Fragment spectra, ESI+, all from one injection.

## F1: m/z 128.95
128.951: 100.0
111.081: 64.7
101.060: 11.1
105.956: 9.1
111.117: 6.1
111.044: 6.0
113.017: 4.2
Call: Not annotated. Observed at 1.7 min.

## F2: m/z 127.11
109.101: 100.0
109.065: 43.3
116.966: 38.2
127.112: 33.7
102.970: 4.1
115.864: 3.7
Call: Fragments with one fitting formula: 109.101 C8H13+. Observed at 1.4 min.

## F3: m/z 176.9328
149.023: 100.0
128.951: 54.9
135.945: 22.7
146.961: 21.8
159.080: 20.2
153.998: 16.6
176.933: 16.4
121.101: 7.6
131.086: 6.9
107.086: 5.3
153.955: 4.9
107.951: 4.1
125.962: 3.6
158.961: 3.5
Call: No annotation. Observed at 1.6 min.

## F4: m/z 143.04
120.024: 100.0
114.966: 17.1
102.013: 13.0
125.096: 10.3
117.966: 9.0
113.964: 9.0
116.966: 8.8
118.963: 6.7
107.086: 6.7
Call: No confident match or formula. Observed at 1.0 min.

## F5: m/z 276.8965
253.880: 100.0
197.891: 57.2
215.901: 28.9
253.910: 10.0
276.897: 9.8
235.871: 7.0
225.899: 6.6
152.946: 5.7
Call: Reads as inorganic or metal-containing ion. Estimated probability 0.80. Observed at 0.6 min.

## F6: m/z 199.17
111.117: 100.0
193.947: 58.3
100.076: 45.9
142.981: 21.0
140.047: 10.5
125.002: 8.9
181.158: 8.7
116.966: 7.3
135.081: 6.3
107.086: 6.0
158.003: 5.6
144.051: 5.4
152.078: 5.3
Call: Fragments with one fitting formula: 111.117 C8H15+. Observed at 1.2 min.

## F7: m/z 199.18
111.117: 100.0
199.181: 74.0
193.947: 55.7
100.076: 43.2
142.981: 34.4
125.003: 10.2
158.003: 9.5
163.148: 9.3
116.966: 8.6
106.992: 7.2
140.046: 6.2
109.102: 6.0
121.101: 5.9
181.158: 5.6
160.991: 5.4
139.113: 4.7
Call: Fragments with one fitting formula: 111.117 C8H15+, 109.102 C8H13+, 100.076 C5H10NO+. Observed at 0.8 min.

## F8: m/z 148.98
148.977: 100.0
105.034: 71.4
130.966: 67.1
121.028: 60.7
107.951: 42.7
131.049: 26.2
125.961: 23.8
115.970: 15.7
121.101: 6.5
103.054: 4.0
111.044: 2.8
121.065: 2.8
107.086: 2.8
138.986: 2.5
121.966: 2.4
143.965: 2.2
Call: Unassigned. Observed at 0.6 min.

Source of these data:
Acquired on: qExactive
Sample metadata: run type: blank; method: C18 reversed phase, positive mode, QExactive, data-dependent MS/MS
Project: Fermentation Festival Samples GNPS
Accession: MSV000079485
